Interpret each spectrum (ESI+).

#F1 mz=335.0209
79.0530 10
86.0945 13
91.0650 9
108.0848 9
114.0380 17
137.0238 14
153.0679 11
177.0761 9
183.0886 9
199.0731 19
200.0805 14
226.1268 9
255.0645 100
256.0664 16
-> Losses from the precursor: SO3 to 255.0645. RT = 4.0 min

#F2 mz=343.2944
95.0863 10 C7H11+
97.1031 7
99.1154 5
109.0997 7
125.1389 4
183.1739 9 C12H23O+
184.1833 6
185.0546 4
212.1449 7
240.2313 100 C15H30NO+
240.2670 5
241.1499 6
241.2341 17
307.2299 5
-> Composition C19H39N2O3+; not identified further. This scan alone may not settle the call. RT = 5.5 min

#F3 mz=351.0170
79.0849 7
114.0402 7
121.0288 7 C7H5O2+
145.0287 9 C9H5O2+
153.0163 14
160.0413 10
165.0217 9
201.0535 7 C12H9O3+
215.0705 13 C13H11O3+
216.0457 7
243.0628 16
253.0480 8 C15H9O4+ loss of H2O4S
271.0596 100 C15H11O5+ loss of SO3
272.0623 9
-> C15H11O8S+; most likely C15H10O8S as [M+H]+. No structure assigned. RT = 4.3 min.
Chance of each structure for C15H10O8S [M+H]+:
  Genistein 7-sulfate, O=c1c(-c2ccc(O)cc2)coc2cc(OS(=O)(=O)O)cc(O)c12: 0.19
  O=c1cc(O)cc2oc(-c3cccc(OS(=O)(=O)O)c3)c(O)cc1-2: 0.05
  something else: 0.76

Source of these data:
Organism or sample type: Mus musculus
MS platform: maXis
Genotype: germ free
Sex: female
Extract: methanol-water (1:1)
Method: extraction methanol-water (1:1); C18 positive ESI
Health: healthy
Title: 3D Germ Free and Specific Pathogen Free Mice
Keywords: mouse
MassIVE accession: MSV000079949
